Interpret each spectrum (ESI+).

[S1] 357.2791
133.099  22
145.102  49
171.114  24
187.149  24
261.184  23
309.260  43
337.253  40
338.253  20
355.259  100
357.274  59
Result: Ion formula C24H37O2+; adduct and structure open. A better scan would help confirm this. It comes off at 5.1 min.

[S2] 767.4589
141.017  18 <C6H5O4+>
203.178  11 <C15H23+>
423.361  58 <C30H47O+>
424.366  21
441.373  100 <C30H49O2+>
442.376  31
599.394  25
600.395  10
617.404  16
635.415  18 <C36H59O9+>
Result: [M+H]+ of C41H66O13; a weak lead is Soyasaponin IV, CC1(C)CC(O)C2(C)CCC3(C)C(=CCC4C5(C)CCC(OC6OC(C(=O)O)C(O)C(O)C6OC6OCC(O)C(O)C6O)C(C)(CO)C5CCC43C)C2C1 or something close to it. Confidence 0.57. It comes off at 5.0 min.
Ranked candidates for C41H66O13 [M+H]+: Soyasaponin IV, CC1(C)CC(O)C2(C)CCC3(C)C(=CCC4C5(C)CCC(OC6OC(C(=O)O)C(O)C(O)C6OC6OCC(O)C(O)C6O)C(C)(CO)C5CCC43C)C2C1 0.17 | not listed 0.83

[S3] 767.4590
141.017  29 <C6H5O4+>
159.027  13 <C6H7O5+>
203.179  15 <C15H23+>
423.363  70
424.367  22
441.373  100 <C30H49O2+>
442.376  33
599.397  22 <C29H59O12+>
617.403  14
635.416  16
Result: Likely Soyasaponin IV, CC1(C)CC(O)C2(C)CCC3(C)C(=CCC4C5(C)CCC(OC6OC(C(=O)O)C(O)C(O)C6OC6OCC(O)C(O)C6O)C(C)(CO)C5CCC43C)C2C1 or a close isomer (C41H66O13, [M+H]+). Confidence 0.83. It comes off at 5.0 min.
Ranked candidates for C41H66O13 [M+H]+: Soyasaponin IV, CC1(C)CC(O)C2(C)CCC3(C)C(=CCC4C5(C)CCC(OC6OC(C(=O)O)C(O)C(O)C6OC6OCC(O)C(O)C6O)C(C)(CO)C5CCC43C)C2C1 0.31 | CC1(C)CC(O)C2(C)CCC3(C)C(=CCC4C5(C)CCC(OC6OC(C(=O)O)C(O)C(O)C6OC6OC(CO)C(O)C6O)C(C)(CO)C5CCC43C)C2C1 0.05 | not listed 0.64

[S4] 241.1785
81.069  5 <C6H9+>
95.083  3
111.044  3 <C6H7O2+>
123.114  5
125.059  4 <C7H9O2+>
141.126  22 <C9H17O+>
149.131  3 <C11H17+>
181.159  17
182.157  3
241.179  100 <precursor>
Result: Ion formula C14H25O3+; adduct and structure open. A better scan would help confirm this. Confidence 0.96. It comes off at 4.9 min.

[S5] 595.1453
89.056  15
149.023  62 <C8H5O3+>
193.048  100 <C10H9O4+>
194.050  13
237.072  69 <C12H13O5+>
238.078  13
385.096  54
429.119  18
577.135  49
578.140  32 <C30H26O12+•>
Result: [M+H]+ of C30H26O13; best candidate, uncertain: O=C(O)c1ccc(C(=O)OCCOC(=O)c2ccc(C(=O)OCCOC(=O)c3ccc(C(=O)OCCO)cc3)cc2)cc1. Confidence 0.57. It comes off at 5.1 min.
Ranked candidates for C30H26O13 [M+H]+: O=C(O)c1ccc(C(=O)OCCOC(=O)c2ccc(C(=O)OCCOC(=O)c3ccc(C(=O)OCCO)cc3)cc2)cc1 0.57 | not listed 0.43

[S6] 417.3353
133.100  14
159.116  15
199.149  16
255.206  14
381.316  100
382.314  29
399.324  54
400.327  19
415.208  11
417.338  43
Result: Ion formula C27H45O3+; adduct and structure open. A better scan would help confirm this. It comes off at 4.9 min.

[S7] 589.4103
199.146  5 <C15H19+>
201.163  6 <C15H21+>
245.188  6 <C17H25O+>
421.346  54
422.349  20
423.359  10 <C30H47O+>
439.356  100 <C30H47O2+>
440.360  33
457.369  9
571.399  5 <C35H55O6+>
Result: C35H57O7+; most likely C35H56O7 as [M+H]+. No structure assigned. Confidence 0.75. It comes off at 5.0 min.

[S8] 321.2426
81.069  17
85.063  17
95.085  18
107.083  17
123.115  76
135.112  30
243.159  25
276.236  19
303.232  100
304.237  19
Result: Ion formula C20H33O3+; adduct and structure open. It comes off at 5.1 min.

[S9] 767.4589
141.016  27 <C6H5O4+>
175.147  10 <C13H19+>
203.178  16 <C15H23+>
423.361  64 <C30H47O+>
424.365  28
441.372  100 <C30H49O2+>
442.378  32
599.400  22 <C29H59O12+>
617.406  13 <C29H61O13+>
635.415  17
Result: [M+H]+ of C41H66O13; a weak lead is Soyasaponin IV, CC1(C)CC(O)C2(C)CCC3(C)C(=CCC4C5(C)CCC(OC6OC(C(=O)O)C(O)C(O)C6OC6OCC(O)C(O)C6O)C(C)(CO)C5CCC43C)C2C1 or something close to it. Confidence 0.57. It comes off at 5.0 min.
Ranked candidates for C41H66O13 [M+H]+: Soyasaponin IV, CC1(C)CC(O)C2(C)CCC3(C)C(=CCC4C5(C)CCC(OC6OC(C(=O)O)C(O)C(O)C6OC6OCC(O)C(O)C6O)C(C)(CO)C5CCC43C)C2C1 0.17 | not listed 0.83

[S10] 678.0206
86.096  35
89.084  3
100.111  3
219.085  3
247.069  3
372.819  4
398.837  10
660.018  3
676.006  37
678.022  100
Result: Low-mass fragments fit 100.111 C6H14N+, 86.096 C5H12N+. Commonly read as 86.096 (leucine or isoleucine immonium), though other structures fit. No formula scored well. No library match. It comes off at 5.1 min.

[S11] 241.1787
81.070  8 <C6H9+>
97.100  3 <C7H13+>
121.102  5
123.114  4
135.117  2 <C10H15+>
141.126  30 <C9H17O+>
177.162  5 <C13H21+>
181.157  19 <C12H21O+>
182.162  3
241.179  100 <precursor>
Result: Ion formula C14H25O3+; adduct and structure open. A better scan would help confirm this. Confidence 0.95. It comes off at 5.0 min.

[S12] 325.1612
81.069  7 <C6H9+>
93.070  6
95.084  6 <C7H11+>
123.115  14 <C9H15+>
141.069  6 <C11H9+>
183.115  11 <C14H15+>
263.159  6 <C14H24NaO3+>
265.139  11 <C13H22NaO4+>
323.181  14
325.159  100 <precursor>
Result: Best ion formula, uncertain: C15H26NaO6+. A better scan would help confirm this. Confidence 0.75. It comes off at 5.1 min.

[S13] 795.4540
337.250  26 <C24H33O+>
355.262  83 <C24H35O2+>
373.272  81 <C24H37O3+>
391.285  100
401.228  31 <C24H33O5+>
403.245  34 <C24H35O5+>
408.309  67
439.358  65
440.361  24
795.452  27 <precursor>
Result: Best ion formula, uncertain: C42H67O14+. Confidence 0.58. It comes off at 5.1 min.

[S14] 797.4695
141.017  35 <C6H5O4+>
163.058  21 <C6H11O5+>
423.361  84 <C30H47O+>
424.366  30
441.372  100 <C30H49O2+>
442.376  35
599.394  29
617.403  19
635.413  17 <C36H59O9+>
797.468  73 <precursor>
Result: [M+H]+ of C42H68O14; a weak lead is Soyasaponin III, CC1(C)CC(O)C2(C)CCC3(C)C(=CCC4C5(C)CCC(OC6OC(C(=O)O)C(O)C(O)C6OC6OC(CO)C(O)C(O)C6O)C(C)(CO)C5CCC43C)C2C1 or something close to it. Class: Prenol lipids. Confidence 0.67. It comes off at 4.9 min.
Ranked candidates for C42H68O14 [M+H]+: Soyasaponin III, CC1(C)CC(O)C2(C)CCC3(C)C(=CCC4C5(C)CCC(OC6OC(C(=O)O)C(O)C(O)C6OC6OC(CO)C(O)C(O)C6O)C(C)(CO)C5CCC43C)C2C1 0.67 | CC1(C)CC2C3=CCC4C5(C)CCC(OC6OC(C(=O)O)C(O)C(O)C6OC6OC(CO)C(O)C(O)C6O)C(C)(CO)C5CCC4(C)C3(C)CCC2(C)CC1O 0.07 | not listed 0.26

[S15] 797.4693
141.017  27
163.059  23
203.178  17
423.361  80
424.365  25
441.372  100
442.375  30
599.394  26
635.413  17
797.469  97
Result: Mass differences fit C6H10O5 to 635.413. No formula scored well. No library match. It comes off at 4.9 min.

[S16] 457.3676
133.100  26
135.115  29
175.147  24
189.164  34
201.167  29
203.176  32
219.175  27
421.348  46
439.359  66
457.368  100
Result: Low-mass fragments fit 133.100 C10H13+. No formula scored well. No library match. It comes off at 5.0 min.

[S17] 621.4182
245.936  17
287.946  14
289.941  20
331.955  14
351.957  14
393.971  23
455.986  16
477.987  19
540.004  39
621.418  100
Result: Best ion formula, uncertain: C30H62NaO11+. This ion alone may not settle the call. Some main peaks are unassigned, so the spectrum may be mixed. It comes off at 5.1 min.

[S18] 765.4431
141.017  15 <C6H5O4+>
201.163  20 <C15H21+>
219.175  17
377.228  25 <C22H33O5+>
421.349  40 <C23H49O6+>
422.349  15 <C30H46O+•>
439.357  100 <C30H47O2+>
440.361  26
598.380  18 <C36H54O7+•>
633.405  21
Result: Best ion formula, uncertain: C41H65O13+. Confidence 0.83. It comes off at 5.2 min.

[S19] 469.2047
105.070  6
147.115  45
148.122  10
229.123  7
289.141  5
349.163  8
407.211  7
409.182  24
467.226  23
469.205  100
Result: Mass differences fit C2H4O2 to 409.182, C6H12O6 to 289.141. Low-mass fragments fit 147.115 C11H15+, 105.070 C8H9+. No formula scored well. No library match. It comes off at 5.0 min.

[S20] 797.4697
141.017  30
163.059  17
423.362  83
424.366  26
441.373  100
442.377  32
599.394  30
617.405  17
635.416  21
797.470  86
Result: Mass differences fit C6H10O5 to 635.416, C6H12O6 to 617.405. No formula scored well. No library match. It comes off at 4.9 min.

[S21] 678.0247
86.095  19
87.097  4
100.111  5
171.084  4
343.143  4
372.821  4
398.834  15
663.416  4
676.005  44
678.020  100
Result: Low-mass fragments fit 100.111 C6H14N+, 86.095 C5H12N+. Commonly read as 86.095 (leucine or isoleucine immonium), though other structures fit. No formula scored well. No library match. It comes off at 5.0 min.

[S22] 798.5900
337.253  16
355.265  74
373.274  92 <C27H35N+•>
391.281  100 <C24H39O4+>
392.288  24 <C24H40O4+•>
407.278  14 <C24H39O5+>
408.309  76 <C24H42NO4+>
413.264  49 <C26H37O4+>
439.359  44
440.355  19
Result: Best ion formula, uncertain: C48H80NO8+. This ion alone may not settle the call. Confidence 0.74. It comes off at 5.1 min.

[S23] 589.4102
95.084  6 <C7H11+>
135.116  6 <C10H15+>
189.162  6 <C14H21+>
201.162  13 <C15H21+>
421.346  69
422.348  20
423.359  12 <C30H47O+>
439.356  100 <C30H47O2+>
440.360  34
457.367  7 <C30H49O3+>
Result: C35H57O7+; most likely C35H56O7 as [M+H]+. No structure assigned. Confidence 0.75. It comes off at 5.0 min.

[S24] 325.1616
81.070  7 <C6H9+>
115.052  7
121.102  7
123.117  42 <C9H15+>
143.084  10 <C11H11+>
145.098  8
159.117  10
265.141  32
323.182  15
325.160  100 <precursor>
Result: Best ion formula, uncertain: C15H26NaO6+. A better scan would help confirm this. Confidence 0.84. It comes off at 5.1 min.

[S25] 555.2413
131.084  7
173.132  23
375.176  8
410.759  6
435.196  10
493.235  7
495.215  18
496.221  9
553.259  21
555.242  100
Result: Mass differences fit C2H4O2 to 495.215, C6H12O6 to 375.176. Low-mass fragments fit 173.132 C13H17+, 131.084 C10H11+. No formula scored well. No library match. It comes off at 5.2 min.

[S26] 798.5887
309.256  25 <C23H33+>
355.261  31 <C24H35O2+>
373.272  49 <C24H37O3+>
374.277  9
391.284  97
392.288  24
408.310  44 <C24H42NO4+>
409.313  12
413.266  100 <C26H37O4+>
414.266  13
Result: Best ion formula, uncertain: C48H80NO8+. This ion alone may not settle the call. Confidence 0.85. It comes off at 5.2 min.

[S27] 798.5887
337.251  32 <C24H33O+>
355.262  76 <C24H35O2+>
356.265  18
373.272  77 <C24H37O3+>
374.276  27
391.284  90
408.311  100 <C24H42NO4+>
409.313  36
413.265  44 <C26H37O4+>
439.355  39 <C30H47O2+>
Result: Best ion formula, uncertain: C48H80NO8+. This ion alone may not settle the call. Confidence 0.80. It comes off at 5.1 min.

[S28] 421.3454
95.085  13 <C7H11+>
133.101  17 <C10H13+>
135.115  15 <C10H15+>
161.132  16 <C12H17+>
201.161  21
203.178  13 <C15H23+>
215.183  11
233.190  11 <C16H25O+>
255.210  11 <C19H27+>
421.346  100 <precursor>
Result: Ion formula C30H45O+; adduct and structure open. Confidence 0.98. It comes off at 5.0 min.

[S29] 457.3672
135.116  26 <C10H15+>
201.165  44
203.175  21
207.173  40 <C14H23O+>
233.190  21 <C16H25O+>
381.311  23 <C27H41O+>
421.347  53
439.355  69 <C30H47O2+>
440.355  27
457.367  100 <precursor>
Result: C30H49O3+; most likely C30H48O3 as [M+H]+. No structure assigned. Confidence 0.80. It comes off at 5.0 min.

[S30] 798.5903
309.257  22 <C23H33+>
355.262  27 <C24H35O2+>
356.268  7
373.273  27 <C24H37O3+>
391.284  67
392.288  15
408.310  28 <C24H42NO4+>
409.315  6
413.266  100 <C26H37O4+>
414.269  10
Result: Best ion formula, uncertain: C48H80NO8+. This ion alone may not settle the call. Confidence 0.74. It comes off at 5.1 min.

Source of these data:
Organism: Homo sapiens
Acquired on: maXis
Study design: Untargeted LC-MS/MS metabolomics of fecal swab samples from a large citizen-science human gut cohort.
Clinical group: unhealthy (not otherwise specified)
Material: feces
Extract: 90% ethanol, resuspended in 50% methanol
Title: AmericanGut3K dataset
Repository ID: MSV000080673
